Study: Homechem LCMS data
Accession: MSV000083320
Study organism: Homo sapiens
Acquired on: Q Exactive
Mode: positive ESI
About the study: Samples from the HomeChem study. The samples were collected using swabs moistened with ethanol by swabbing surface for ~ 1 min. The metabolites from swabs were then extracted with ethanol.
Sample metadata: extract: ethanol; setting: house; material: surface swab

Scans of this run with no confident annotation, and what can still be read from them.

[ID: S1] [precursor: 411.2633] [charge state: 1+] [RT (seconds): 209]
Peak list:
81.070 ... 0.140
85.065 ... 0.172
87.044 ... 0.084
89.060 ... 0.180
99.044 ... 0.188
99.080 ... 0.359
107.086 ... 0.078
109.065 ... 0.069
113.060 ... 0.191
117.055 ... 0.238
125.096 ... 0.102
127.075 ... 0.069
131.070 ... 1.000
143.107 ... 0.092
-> Low-mass fragments fit 143.107 C8H15O2+, 131.070 C6H11O3+, 127.075 C7H11O2+, 125.096 C8H13O+, 117.055 C5H9O3+, 113.060 C6H9O2+, 109.065 C7H9O+, 107.086 C8H11+, 99.080 C6H11O+, 99.044 C5H7O2+, 89.060 C4H9O2+, 87.044 C4H7O2+, 85.065 C5H9O+, 81.070 C6H9+. Commonly read as 89.060 (polyethylene glycol unit), though other structures fit. Ranked ion formulas (unconfirmed): C25H35N2O3+, score 0.42. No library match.

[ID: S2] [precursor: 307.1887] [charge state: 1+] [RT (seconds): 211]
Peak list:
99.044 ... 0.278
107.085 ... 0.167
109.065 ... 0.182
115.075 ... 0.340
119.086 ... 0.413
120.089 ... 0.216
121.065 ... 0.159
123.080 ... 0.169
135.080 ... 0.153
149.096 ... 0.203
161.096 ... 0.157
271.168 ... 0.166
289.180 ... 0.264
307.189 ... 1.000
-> Losses from the precursor: 2 H2O to 271.168. Low-mass fragments fit 149.096 C10H13O+, 135.080 C9H11O+, 123.080 C8H11O+, 121.065 C8H9O+, 119.086 C9H11+, 115.075 C6H11O2+, 109.065 C7H9O+, 107.085 C8H11+, 99.044 C5H7O2+. No formula scored well. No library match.

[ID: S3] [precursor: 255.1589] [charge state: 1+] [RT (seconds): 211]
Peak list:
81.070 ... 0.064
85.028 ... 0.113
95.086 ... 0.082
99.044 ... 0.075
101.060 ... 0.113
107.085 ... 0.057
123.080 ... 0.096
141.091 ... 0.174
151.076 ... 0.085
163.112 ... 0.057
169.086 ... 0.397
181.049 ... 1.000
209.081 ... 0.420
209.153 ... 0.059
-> C14H23O4+; most likely C14H22O4 as [M+H]+. No structure assigned. Some main peaks are unassigned, so the spectrum may be mixed.

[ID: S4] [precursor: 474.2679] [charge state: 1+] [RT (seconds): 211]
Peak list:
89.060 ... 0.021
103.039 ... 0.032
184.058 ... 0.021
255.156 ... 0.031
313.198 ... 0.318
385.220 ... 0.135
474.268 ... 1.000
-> Low-mass fragments fit 103.039 C4H7O3+, 89.060 C4H9O2+. No formula scored well. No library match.

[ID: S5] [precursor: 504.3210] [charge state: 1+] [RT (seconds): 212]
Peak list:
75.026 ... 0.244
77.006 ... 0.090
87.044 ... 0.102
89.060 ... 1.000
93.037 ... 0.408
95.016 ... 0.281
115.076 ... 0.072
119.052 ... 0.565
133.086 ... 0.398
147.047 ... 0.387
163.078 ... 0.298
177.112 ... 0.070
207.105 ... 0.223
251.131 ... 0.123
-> Low-mass fragments fit 133.086 C6H13O3+, 115.076 C6H11O2+, 89.060 C4H9O2+, 87.044 C4H7O2+. Commonly read as 133.086 (polyethylene glycol unit), 89.060 (polyethylene glycol unit), though other structures fit. No formula scored well. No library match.

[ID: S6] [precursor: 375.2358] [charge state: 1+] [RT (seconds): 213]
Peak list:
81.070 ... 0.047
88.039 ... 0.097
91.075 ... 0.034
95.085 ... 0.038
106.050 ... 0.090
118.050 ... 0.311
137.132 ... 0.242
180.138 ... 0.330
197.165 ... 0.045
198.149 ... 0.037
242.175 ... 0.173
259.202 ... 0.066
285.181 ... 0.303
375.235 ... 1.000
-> Best ion formula, uncertain: C17H36NaO7+. This ion alone may not settle the call.

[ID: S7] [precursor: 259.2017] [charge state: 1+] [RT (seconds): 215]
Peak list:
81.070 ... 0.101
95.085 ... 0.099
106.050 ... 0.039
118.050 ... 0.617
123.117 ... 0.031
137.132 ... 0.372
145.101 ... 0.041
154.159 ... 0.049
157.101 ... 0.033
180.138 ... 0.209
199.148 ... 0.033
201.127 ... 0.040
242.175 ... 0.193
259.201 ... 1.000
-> Composition C13H27N2O3+; not identified further. A better scan would help confirm this. (p = 0.98).
Peak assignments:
- 259.201 precursor
- 242.175 C13H24NO3+ (NH3 lost)
- 180.138 C11H18NO+ (C2H9NO2 lost)
- 154.159 C10H20N+
- 145.101 C11H13+
- 137.132 C10H17+
- 123.117 C9H15+
- 118.050 C4H8NO3+
- 106.050 C3H8NO3+
- 95.085 C7H11+
- 81.070 C6H9+

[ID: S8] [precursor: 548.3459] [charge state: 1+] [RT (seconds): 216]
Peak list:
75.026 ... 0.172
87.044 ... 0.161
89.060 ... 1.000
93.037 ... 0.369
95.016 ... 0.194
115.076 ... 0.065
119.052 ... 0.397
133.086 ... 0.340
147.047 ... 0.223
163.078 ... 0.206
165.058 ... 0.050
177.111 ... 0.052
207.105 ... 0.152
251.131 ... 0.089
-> Low-mass fragments fit 133.086 C6H13O3+, 115.076 C6H11O2+, 89.060 C4H9O2+, 87.044 C4H7O2+. Commonly read as 133.086 (polyethylene glycol unit), 89.060 (polyethylene glycol unit), though other structures fit. No formula scored well. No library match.

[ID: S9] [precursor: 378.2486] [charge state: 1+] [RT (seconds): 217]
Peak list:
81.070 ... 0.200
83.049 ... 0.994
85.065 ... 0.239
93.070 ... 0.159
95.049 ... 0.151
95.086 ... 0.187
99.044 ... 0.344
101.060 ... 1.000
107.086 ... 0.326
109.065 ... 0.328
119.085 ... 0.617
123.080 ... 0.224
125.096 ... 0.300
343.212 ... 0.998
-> C18H36NO7+; most likely C18H32O7 as [M+NH4]+. No structure assigned. (p = 0.80).
Peak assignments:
- 343.212 C18H31O6+ (H2O + NH3 lost)
- 125.096 C8H13O+
- 123.080 C8H11O+
- 119.085 C9H11+
- 109.065 C7H9O+
- 107.086 C8H11+
- 101.060 C5H9O2+
- 99.044 C5H7O2+
- 95.086 C7H11+
- 95.049 C6H7O+
- 93.070 C7H9+
- 85.065 C5H9O+
- 83.049 C5H7O+
- 81.070 C6H9+

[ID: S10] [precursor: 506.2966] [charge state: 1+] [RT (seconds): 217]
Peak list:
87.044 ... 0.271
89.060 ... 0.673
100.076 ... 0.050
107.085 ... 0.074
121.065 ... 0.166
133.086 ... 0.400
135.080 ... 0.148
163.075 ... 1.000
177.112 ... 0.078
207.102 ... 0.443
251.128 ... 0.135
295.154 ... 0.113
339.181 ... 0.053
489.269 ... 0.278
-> Best ion formula, uncertain: C24H44NO10+. (p = 0.81).
Peak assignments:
- 489.269 C24H41O10+ (NH3 lost)
- 251.128 C14H19O4+
- 207.102 C12H15O3+
- 177.112 C8H17O4+
- 163.075 C10H11O2+
- 135.080 C9H11O+
- 133.086 C6H13O3+
- 121.065 C8H9O+
- 107.085 C8H11+
- 89.060 C4H9O2+
- 87.044 C4H7O2+

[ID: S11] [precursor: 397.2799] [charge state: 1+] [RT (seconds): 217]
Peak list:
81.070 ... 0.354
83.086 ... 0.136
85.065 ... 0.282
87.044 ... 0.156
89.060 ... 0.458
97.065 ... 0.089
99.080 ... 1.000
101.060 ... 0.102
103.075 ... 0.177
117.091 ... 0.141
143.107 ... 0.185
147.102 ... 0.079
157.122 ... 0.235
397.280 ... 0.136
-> C19H41O8+; most likely C19H40O8 as [M+H]+. No structure assigned. A better scan would help confirm this. (p = 0.80).
Candidates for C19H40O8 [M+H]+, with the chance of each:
- CC(CO)OCC(C)OCC(C)OCC(C)OCC(C)OCCOCCO (in silico): 0.05
- COCC(O)COC(C)COC(C)COC(C)COC(C)COC(C)CO: 0.05
- something else: 0.90
Peak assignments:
- 397.280 precursor
- 157.122 C9H17O2+
- 147.102 C7H15O3+
- 143.107 C8H15O2+
- 117.091 C6H13O2+
- 103.075 C5H11O2+
- 101.060 C5H9O2+
- 99.080 C6H11O+
- 97.065 C6H9O+
- 89.060 C4H9O2+
- 87.044 C4H7O2+
- 85.065 C5H9O+
- 83.086 C6H11+
- 81.070 C6H9+

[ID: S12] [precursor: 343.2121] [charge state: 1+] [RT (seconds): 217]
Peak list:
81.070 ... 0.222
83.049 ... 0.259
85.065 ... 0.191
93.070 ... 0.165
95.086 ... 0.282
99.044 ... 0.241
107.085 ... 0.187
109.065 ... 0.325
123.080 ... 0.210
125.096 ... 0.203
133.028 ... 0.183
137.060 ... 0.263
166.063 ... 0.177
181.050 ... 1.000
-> Best ion formula, uncertain: C18H31O6+. This ion alone may not settle the call. (p = 0.82).
Peak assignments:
- 181.050 C9H9O4+
- 166.063 C9H10O3+•
- 137.060 C8H9O2+
- 133.028 C8H5O2+
- 125.096 C8H13O+
- 123.080 C8H11O+
- 109.065 C7H9O+
- 107.085 C8H11+
- 99.044 C5H7O2+
- 95.086 C7H11+
- 93.070 C7H9+
- 85.065 C5H9O+
- 83.049 C5H7O+
- 81.070 C6H9+

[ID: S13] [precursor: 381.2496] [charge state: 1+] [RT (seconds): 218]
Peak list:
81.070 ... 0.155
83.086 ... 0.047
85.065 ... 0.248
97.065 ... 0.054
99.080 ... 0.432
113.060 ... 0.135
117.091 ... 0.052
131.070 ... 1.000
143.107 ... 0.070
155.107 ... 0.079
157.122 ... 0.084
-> Low-mass fragments fit 157.122 C9H17O2+, 155.107 C9H15O2+, 143.107 C8H15O2+, 131.070 C6H11O3+, 117.091 C6H13O2+, 113.060 C6H9O2+, 99.080 C6H11O+, 97.065 C6H9O+, 85.065 C5H9O+, 81.070 C6H9+. Ranked ion formulas (unconfirmed): C18H37O8+, score 0.20. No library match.

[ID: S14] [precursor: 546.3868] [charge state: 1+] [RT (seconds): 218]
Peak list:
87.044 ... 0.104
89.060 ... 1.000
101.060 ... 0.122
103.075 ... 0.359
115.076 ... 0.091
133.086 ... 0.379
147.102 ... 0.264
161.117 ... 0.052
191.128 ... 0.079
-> Best ion formula, uncertain: C25H56NO11+. (p = 0.61).
Candidates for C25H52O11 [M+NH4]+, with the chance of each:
- CCCCOCCOCCOCCOCCOCCOCCOCCOCCOCCOCCOC: 0.24
- something else: 0.76
Peak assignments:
- 191.128 C9H19O4+
- 161.117 C8H17O3+
- 147.102 C7H15O3+
- 133.086 C6H13O3+
- 115.076 C6H11O2+
- 103.075 C5H11O2+
- 101.060 C5H9O2+
- 89.060 C4H9O2+
- 87.044 C4H7O2+

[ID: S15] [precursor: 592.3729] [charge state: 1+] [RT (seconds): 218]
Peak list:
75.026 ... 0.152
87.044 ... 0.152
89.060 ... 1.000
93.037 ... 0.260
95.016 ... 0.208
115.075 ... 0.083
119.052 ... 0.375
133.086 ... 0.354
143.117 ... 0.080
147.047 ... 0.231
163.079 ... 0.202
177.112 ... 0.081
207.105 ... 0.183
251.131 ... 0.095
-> Low-mass fragments fit 133.086 C6H13O3+, 115.075 C6H11O2+, 89.060 C4H9O2+, 87.044 C4H7O2+. Commonly read as 133.086 (polyethylene glycol unit), 89.060 (polyethylene glycol unit), though other structures fit. No formula scored well. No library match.

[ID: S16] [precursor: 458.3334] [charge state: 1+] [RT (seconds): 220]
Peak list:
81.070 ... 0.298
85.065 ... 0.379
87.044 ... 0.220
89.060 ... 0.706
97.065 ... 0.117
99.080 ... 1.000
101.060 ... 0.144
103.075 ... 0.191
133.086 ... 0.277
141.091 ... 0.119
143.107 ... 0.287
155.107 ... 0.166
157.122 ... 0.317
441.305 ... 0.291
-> C21H48NO9+; most likely C21H44O9 as [M+NH4]+. No structure assigned. Class: Organooxygen compounds. A better scan would help confirm this. (p = 0.81).
Peak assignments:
- 441.305 C21H45O9+ (NH3 lost)
- 157.122 C9H17O2+
- 155.107 C9H15O2+
- 143.107 C8H15O2+
- 141.091 C8H13O2+
- 133.086 C6H13O3+
- 103.075 C5H11O2+
- 101.060 C5H9O2+
- 99.080 C6H11O+
- 97.065 C6H9O+
- 89.060 C4H9O2+
- 87.044 C4H7O2+
- 85.065 C5H9O+
- 81.070 C6H9+

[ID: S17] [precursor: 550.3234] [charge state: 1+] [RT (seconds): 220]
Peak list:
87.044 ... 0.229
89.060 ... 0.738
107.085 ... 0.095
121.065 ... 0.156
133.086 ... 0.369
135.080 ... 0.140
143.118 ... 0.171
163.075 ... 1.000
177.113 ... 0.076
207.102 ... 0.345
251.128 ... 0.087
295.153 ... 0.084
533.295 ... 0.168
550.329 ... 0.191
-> Ranked ion formulas (unconfirmed): C27H44N5O7+, score 0.64. If C27H44N5O7+: fragments: 533.295 C27H41N4O7+, 251.128 C14H19O4+, 207.102 C12H15O3+, 163.075 C10H11O2+, 143.118 C7H15N2O+, 135.080 C9H11O+, 121.065 C8H9O+, 107.085 C8H11+, 87.044 C4H7O2+. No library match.

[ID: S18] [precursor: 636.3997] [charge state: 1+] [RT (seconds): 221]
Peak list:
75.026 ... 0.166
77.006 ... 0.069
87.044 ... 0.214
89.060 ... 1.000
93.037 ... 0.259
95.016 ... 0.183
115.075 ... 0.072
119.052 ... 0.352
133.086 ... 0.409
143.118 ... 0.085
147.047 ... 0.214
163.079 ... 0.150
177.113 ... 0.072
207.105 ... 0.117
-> Low-mass fragments fit 143.118 C7H15N2O+, 133.086 C6H13O3+, 115.075 C6H11O2+, 89.060 C4H9O2+, 87.044 C4H7O2+. Commonly read as 133.086 (polyethylene glycol unit), 89.060 (polyethylene glycol unit), though other structures fit. No formula scored well. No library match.

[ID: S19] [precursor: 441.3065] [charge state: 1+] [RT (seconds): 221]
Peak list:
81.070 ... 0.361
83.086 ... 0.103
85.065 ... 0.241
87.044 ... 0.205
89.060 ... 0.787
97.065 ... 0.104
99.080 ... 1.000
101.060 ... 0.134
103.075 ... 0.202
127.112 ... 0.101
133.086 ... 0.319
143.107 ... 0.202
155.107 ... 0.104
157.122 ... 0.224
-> Best ion formula, uncertain: C21H45O9+. (p = 0.56).
Peak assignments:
- 157.122 C9H17O2+
- 155.107 C9H15O2+
- 143.107 C8H15O2+
- 133.086 C6H13O3+
- 127.112 C8H15O+
- 103.075 C5H11O2+
- 101.060 C5H9O2+
- 99.080 C6H11O+
- 97.065 C6H9O+
- 89.060 C4H9O2+
- 87.044 C4H7O2+
- 85.065 C5H9O+
- 83.086 C6H11+
- 81.070 C6H9+

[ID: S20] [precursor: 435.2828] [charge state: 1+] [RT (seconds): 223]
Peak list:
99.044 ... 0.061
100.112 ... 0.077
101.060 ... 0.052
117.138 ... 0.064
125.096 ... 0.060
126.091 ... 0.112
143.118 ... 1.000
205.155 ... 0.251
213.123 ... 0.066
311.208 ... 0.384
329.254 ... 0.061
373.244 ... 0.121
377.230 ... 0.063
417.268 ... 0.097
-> Low-mass fragments fit 143.118 C7H15N2O+, 126.091 C7H12NO+, 125.096 C8H13O+, 117.138 C6H17N2+, 101.060 C5H9O2+, 100.112 C6H14N+, 99.044 C5H7O2+. No formula scored well. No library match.

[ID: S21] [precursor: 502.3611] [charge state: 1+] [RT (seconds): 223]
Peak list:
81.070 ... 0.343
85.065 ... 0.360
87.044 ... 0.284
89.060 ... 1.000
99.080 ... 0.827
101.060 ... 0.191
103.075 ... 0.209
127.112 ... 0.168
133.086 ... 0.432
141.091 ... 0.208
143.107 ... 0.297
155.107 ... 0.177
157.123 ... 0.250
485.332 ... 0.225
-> C23H52NO10+; most likely C23H48O10 as [M+NH4]+. No structure assigned. A better scan would help confirm this. (p = 0.72).
Candidates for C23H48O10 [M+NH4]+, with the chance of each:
- CC(CO)OCC(C)OCC(C)OCC(C)OCC(C)OCCOCCOCCOCCO (in silico): 0.06
- CC(O)COC(C)COC(C)COC(C)COC(C)COCCOCCOCCOCCO (in silico): 0.06
- something else: 0.88
Peak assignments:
- 485.332 C23H49O10+ (NH3 lost)
- 157.123 C9H17O2+
- 155.107 C9H15O2+
- 143.107 C8H15O2+
- 141.091 C8H13O2+
- 133.086 C6H13O3+
- 127.112 C8H15O+
- 103.075 C5H11O2+
- 101.060 C5H9O2+
- 99.080 C6H11O+
- 89.060 C4H9O2+
- 87.044 C4H7O2+
- 85.065 C5H9O+
- 81.070 C6H9+

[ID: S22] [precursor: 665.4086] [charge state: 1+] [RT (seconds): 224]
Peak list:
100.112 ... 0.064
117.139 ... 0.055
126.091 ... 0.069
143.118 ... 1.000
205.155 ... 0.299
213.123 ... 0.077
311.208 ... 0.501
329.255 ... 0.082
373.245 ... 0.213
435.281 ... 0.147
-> Best ion formula, uncertain: C29H57N6O11+. (p = 0.51).
Peak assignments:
- 435.281 C19H39N4O7+
- 373.245 C17H33N4O5+
- 329.255 C16H33N4O3+
- 213.123 C10H17N2O3+
- 205.155 C9H21N2O3+
- 143.118 C7H15N2O+
- 126.091 C7H12NO+
- 117.139 C6H17N2+
- 100.112 C6H14N+

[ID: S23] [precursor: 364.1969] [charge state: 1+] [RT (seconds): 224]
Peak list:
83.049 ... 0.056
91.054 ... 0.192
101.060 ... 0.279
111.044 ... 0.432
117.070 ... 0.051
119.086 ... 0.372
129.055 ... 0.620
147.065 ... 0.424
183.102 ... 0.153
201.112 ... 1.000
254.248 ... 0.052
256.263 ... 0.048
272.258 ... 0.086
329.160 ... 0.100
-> [M+NH4]+ of C16H26O8; best candidate, uncertain: 6-[4-(5-carboxypentanoyloxy)butoxy]-6-oxohexanoic acid, O=C(O)CCCCC(=O)OCCCCOC(=O)CCCCC(=O)O. (p = 0.61).
Candidates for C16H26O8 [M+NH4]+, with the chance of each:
- 6-[4-(5-carboxypentanoyloxy)butoxy]-6-oxohexanoic acid, O=C(O)CCCCC(=O)OCCCCOC(=O)CCCCC(=O)O: 0.61
- 6-[3-(5-carboxypentanoyloxy)butoxy]-6-oxohexanoic acid, CC(CCOC(=O)CCCCC(=O)O)OC(=O)CCCCC(=O)O: 0.15
- something else: 0.24
Peak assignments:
- 329.160 C16H25O7+ (H2O + NH3 lost)
- 201.112 C10H17O4+
- 183.102 C10H15O3+
- 147.065 C6H11O4+
- 129.055 C6H9O3+
- 119.086 C9H11+
- 117.070 C9H9+
- 111.044 C6H7O2+
- 101.060 C5H9O2+
- 91.054 C7H7+
- 83.049 C5H7O+

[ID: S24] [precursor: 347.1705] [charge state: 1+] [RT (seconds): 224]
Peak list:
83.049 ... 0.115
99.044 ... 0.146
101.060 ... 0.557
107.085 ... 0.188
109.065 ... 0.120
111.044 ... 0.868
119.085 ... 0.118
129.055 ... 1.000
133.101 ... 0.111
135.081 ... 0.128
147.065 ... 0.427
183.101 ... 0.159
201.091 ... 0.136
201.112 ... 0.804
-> C16H27O8+; most likely C16H26O8 as [M+H]+. No structure assigned. A better scan would help confirm this. (p = 0.84).
Candidates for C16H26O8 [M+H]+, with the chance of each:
- 6-[4-(5-carboxypentanoyloxy)butoxy]-6-oxohexanoic acid, O=C(O)CCCCC(=O)OCCCCOC(=O)CCCCC(=O)O: 0.42
- 6-[3-(5-carboxypentanoyloxy)butoxy]-6-oxohexanoic acid, CC(CCOC(=O)CCCCC(=O)O)OC(=O)CCCCC(=O)O: 0.13
- CC(COC(=O)CCCCC(=O)O)COC(=O)CCCCC(=O)O: 0.05
- something else: 0.40
Peak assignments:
- 201.112 C10H17O4+
- 201.091 C13H13O2+
- 183.101 C10H15O3+
- 147.065 C6H11O4+
- 135.081 C9H11O+
- 133.101 C10H13+
- 129.055 C6H9O3+
- 119.085 C9H11+
- 111.044 C6H7O2+
- 109.065 C7H9O+
- 107.085 C8H11+
- 101.060 C5H9O2+
- 99.044 C5H7O2+
- 83.049 C5H7O+

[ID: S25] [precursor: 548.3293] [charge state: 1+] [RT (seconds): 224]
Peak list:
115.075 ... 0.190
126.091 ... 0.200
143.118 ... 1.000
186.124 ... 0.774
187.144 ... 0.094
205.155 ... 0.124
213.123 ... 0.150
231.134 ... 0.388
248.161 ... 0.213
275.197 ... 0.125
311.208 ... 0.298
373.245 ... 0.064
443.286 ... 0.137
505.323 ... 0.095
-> C24H46N5O9+; most likely C24H45N5O9 as [M+H]+. No structure assigned. Class: Carboxylic acids and derivatives. (p = 0.81).
Peak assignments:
- 505.323 C23H45N4O8+ (HNCO lost)
- 443.286 C21H39N4O6+
- 373.245 C17H33N4O5+
- 311.208 C15H27N4O3+
- 275.197 C13H27N2O4+
- 248.161 C10H22N3O4+
- 231.134 C10H19N2O4+
- 213.123 C10H17N2O3+
- 205.155 C9H21N2O3+
- 187.144 C9H19N2O2+
- 186.124 C8H16N3O2+
- 143.118 C7H15N2O+
- 126.091 C7H12NO+
- 115.075 C6H11O2+

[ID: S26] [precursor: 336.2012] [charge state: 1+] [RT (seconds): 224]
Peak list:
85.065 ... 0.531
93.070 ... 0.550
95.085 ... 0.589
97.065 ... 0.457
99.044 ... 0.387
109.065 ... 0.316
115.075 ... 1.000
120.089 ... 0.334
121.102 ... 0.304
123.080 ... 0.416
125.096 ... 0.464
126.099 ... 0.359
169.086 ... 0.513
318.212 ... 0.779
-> Best ion formula, uncertain: C15H30NO7+. The call may need more than this one scan. (p = 0.59).
Peak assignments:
- 169.086 C9H13O3+
- 125.096 C8H13O+
- 123.080 C8H11O+
- 121.102 C9H13+
- 115.075 C6H11O2+
- 109.065 C7H9O+
- 99.044 C5H7O2+
- 97.065 C6H9O+
- 95.085 C7H11+
- 93.070 C7H9+
- 85.065 C5H9O+

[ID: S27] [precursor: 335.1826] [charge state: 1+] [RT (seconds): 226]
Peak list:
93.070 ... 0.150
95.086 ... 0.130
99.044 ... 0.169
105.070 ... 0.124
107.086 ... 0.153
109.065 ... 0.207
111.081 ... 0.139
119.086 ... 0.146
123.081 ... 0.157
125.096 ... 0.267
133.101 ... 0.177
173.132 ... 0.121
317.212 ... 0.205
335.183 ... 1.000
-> C17H28NaO5+; most likely C17H28O5 as [M+Na]+. No structure assigned. (p = 0.80).
Peak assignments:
- 335.183 precursor
- 173.132 C13H17+
- 133.101 C10H13+
- 125.096 C8H13O+
- 123.081 C8H11O+
- 119.086 C9H11+
- 111.081 C7H11O+
- 109.065 C7H9O+
- 107.086 C8H11+
- 105.070 C8H9+
- 99.044 C5H7O2+
- 95.086 C7H11+
- 93.070 C7H9+

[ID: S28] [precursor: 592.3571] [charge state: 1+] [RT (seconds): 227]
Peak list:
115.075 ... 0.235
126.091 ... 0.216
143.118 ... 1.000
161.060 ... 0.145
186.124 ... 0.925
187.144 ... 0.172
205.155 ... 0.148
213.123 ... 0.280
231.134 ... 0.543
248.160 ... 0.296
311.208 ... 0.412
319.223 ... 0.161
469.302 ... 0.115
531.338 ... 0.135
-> Best ion formula, uncertain: C26H50N5O10+. (p = 0.59).
Peak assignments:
- 531.338 C25H47N4O8+ (CH3NO2 lost)
- 319.223 C15H31N2O5+
- 248.160 C10H22N3O4+
- 231.134 C10H19N2O4+
- 213.123 C10H17N2O3+
- 205.155 C9H21N2O3+
- 187.144 C9H19N2O2+
- 186.124 C8H16N3O2+
- 161.060 C10H9O2+
- 143.118 C7H15N2O+
- 126.091 C7H12NO+
- 115.075 C6H11O2+

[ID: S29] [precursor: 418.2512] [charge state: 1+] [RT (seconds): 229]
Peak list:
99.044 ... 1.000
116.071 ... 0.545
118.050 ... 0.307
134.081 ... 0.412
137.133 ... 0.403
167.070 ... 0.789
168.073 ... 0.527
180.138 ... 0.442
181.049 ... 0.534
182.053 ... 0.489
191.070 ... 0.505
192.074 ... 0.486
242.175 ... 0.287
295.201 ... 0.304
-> Low-mass fragments fit 137.133 C10H17+, 134.081 C5H12NO3+, 118.050 C4H8NO3+, 116.071 C5H10NO2+, 99.044 C5H7O2+. No formula scored well. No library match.
